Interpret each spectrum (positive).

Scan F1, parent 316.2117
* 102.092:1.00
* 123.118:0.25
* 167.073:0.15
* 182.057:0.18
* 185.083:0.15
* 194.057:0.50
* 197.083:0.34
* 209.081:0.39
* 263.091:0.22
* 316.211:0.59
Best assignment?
Ion formula C16H30NO5+; adduct and structure open. This scan alone may not settle the call. Much of the strong signal is not assigned to this ion. Retention 112 s.

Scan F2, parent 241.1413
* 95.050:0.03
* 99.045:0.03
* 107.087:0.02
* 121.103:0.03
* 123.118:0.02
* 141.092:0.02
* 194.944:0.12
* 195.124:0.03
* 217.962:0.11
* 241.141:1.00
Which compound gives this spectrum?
Not annotated. Retention 114 s.

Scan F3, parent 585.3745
* 84.082:0.10 = C5H10N+
* 102.092:1.00 = C5H12NO+
* 103.096:0.07
* 123.118:0.17
* 128.108:0.04 = C7H14NO+
* 184.170:0.04
* 202.108:0.26 = C9H16NO4+
* 284.185:0.19
* 385.271:0.10 = C20H37N2O5+
* 585.375:0.90 = precursor
Annotation?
Ion formula probably C30H53N2O9+. Retention 116 s.
Ranked candidates for C30H52N2O9 [M+H]+: 0.10 CC1(C)CC(OC(=O)CCC(=O)OC2CC(C)(C)N(CCOC(=O)CCC(=O)O)C(C)(C)C2)CC(C)(C)N1CCO (in silico) | 0.90 not listed

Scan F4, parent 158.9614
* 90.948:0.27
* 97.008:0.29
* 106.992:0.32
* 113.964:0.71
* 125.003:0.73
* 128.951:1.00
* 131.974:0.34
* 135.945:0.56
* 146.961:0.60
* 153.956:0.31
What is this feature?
Reads as inorganic or metal-containing ion. Retention 117 s.

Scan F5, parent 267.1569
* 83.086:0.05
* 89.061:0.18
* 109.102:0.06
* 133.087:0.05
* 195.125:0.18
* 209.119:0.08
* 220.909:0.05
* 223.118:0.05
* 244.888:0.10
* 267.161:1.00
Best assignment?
Small ions: 133.087 C6H13O3+, 83.086 C6H11+. Often a marker: 133.087 (polyethylene glycol unit); isomers are possible. Retention 117 s.

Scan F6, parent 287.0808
* 81.071:0.09
* 90.977:0.35
* 97.005:0.15 = CH6O3P+ (C8H15O3P lost)
* 99.081:0.06 = C6H11O+ (C3H10O5P2 lost)
* 158.965:0.03
* 177.067:1.00 = C7H14O3P+ (C2H7O3P lost)
* 178.073:0.08
* 220.935:0.15
* 237.911:0.04
* 287.081:0.33 = precursor
Identity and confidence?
Ion formula probably C9H21O6P2+. Retention 119 s.
Ranked candidates for C9H20O6P2 [M+H]+: 0.28 CCC1(COP(C)(=O)OC)COP(C)(=O)OC1 | 0.11 COP1(=O)OC(C)(P(=O)(OC)OC)CC1(C)C | 0.61 not listed

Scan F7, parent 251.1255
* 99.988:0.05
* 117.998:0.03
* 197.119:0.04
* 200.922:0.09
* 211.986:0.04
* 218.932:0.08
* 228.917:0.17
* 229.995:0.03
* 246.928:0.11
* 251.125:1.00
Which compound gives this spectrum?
Ion formula C12H20NaO4+; adduct and structure open. This scan alone may not settle the call. Retention 120 s.

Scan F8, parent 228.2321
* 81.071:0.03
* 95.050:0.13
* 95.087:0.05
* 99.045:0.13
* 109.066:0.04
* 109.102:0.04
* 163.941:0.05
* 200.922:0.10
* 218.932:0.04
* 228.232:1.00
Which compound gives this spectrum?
Reads as inorganic or metal-containing ion. This scan alone may not settle the call. Retention 120 s.

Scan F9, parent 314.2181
* 89.060:0.17 = C4H9O2+
* 102.093:0.09
* 103.076:0.33 = C5H11O2+
* 105.034:0.22 = C7H5O+
* 133.086:0.18 = C6H13O3+ (C7H19NO4 lost)
* 147.103:0.09 = C7H15O3+ (C6H17NO4 lost)
* 149.060:1.00 = C9H9O2+ (C4H23NO5 lost)
* 150.065:0.04
* 297.195:0.17
* 298.198:0.03
What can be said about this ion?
Tentatively hexaethylene glycol monomethyl ether, COCCOCCOCCOCCOCCOCCO (C13H28O7, [M+NH4]+). Class: Organooxygen compounds. Retention 124 s.
Ranked candidates for C13H28O7 [M+NH4]+: 0.70 hexaethylene glycol monomethyl ether, COCCOCCOCCOCCOCCOCCO | 0.30 not listed

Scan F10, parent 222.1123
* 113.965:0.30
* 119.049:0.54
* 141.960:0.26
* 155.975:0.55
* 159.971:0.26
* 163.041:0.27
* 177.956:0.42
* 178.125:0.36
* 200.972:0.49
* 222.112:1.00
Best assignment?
Ion formula C12H16NO3+; adduct and structure open. Much of the strong signal is not assigned to this ion. Retention 124 s.

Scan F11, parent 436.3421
* 149.023:1.00 = C8H5O3+
* 150.029:0.14
* 167.034:0.25 = C8H7O4+
* 272.703:0.03
Which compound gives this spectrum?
C26H46NO4+; most likely C26H42O4 as [M+NH4]+. No structure assigned. Class: Benzene and substituted derivatives. Retention 125 s.
Ranked candidates for C26H42O4 [M+NH4]+: 0.10 Dinonyl phthalate, CCCCCCCCCOC(=O)c1ccccc1C(=O)OCCCCCCCCC | 0.03 dinonan-2-yl benzene-1,3-dicarboxylate, CCCCCCCC(C)OC(=O)c1cccc(C(=O)OC(C)CCCCCCC)c1 | 0.03 Di(2,6-dimethyl-4-heptyl) phthalate, CC(C)CC(CC(C)C)OC(=O)c1ccccc1C(=O)OC(CC(C)C)CC(C)C | 0.84 not listed

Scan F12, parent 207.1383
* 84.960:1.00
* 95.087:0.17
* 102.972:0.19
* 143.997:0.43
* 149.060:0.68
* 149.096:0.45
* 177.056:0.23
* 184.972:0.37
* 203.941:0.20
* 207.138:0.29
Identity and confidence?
Ion formula C13H19O2+; adduct and structure open. This scan alone may not settle the call. Much of the strong signal is not assigned to this ion. Retention 125 s.

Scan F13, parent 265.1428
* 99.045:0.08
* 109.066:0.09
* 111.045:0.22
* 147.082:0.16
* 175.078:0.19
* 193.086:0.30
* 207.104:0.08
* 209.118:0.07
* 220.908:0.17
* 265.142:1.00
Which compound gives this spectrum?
No annotation. Retention 128 s.

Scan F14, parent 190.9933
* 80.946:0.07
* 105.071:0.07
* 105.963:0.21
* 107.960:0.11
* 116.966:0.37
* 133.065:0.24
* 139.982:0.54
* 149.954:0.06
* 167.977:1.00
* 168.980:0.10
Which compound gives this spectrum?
Reads as inorganic or metal-containing ion. Retention 129 s.

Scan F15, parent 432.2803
* 87.045:0.04 = C4H7O2+
* 89.060:1.00 = C4H9O2+ (*CCOCCO)
* 90.064:0.05
* 133.086:0.74 = C6H13O3+ (*CCOCCOCCO)
* 134.091:0.06
* 177.112:0.19 = C8H17O4+ (*CCOCCOCCOCCO)
* 221.141:0.04
* 415.253:0.20 = C18H39O10+ (NH3 lost)
* 416.255:0.07
Annotation?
Likely Nonaethylene glycol, OCCOCCOCCOCCOCCOCCOCCOCCOCCO (C18H38O10, [M+NH4]+). Class: Organooxygen compounds. Retention 130 s.
Ranked candidates for C18H38O10 [M+NH4]+: 0.88 Nonaethylene glycol, OCCOCCOCCOCCOCCOCCOCCOCCOCCO | 0.12 not listed

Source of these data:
Source given for the study: environmental samples
MS platform: Q Exactive
Preparation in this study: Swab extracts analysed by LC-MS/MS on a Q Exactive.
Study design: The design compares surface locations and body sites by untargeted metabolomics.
Run details: material: car surface swab
Title: MS Human habitat Group 3
Tags: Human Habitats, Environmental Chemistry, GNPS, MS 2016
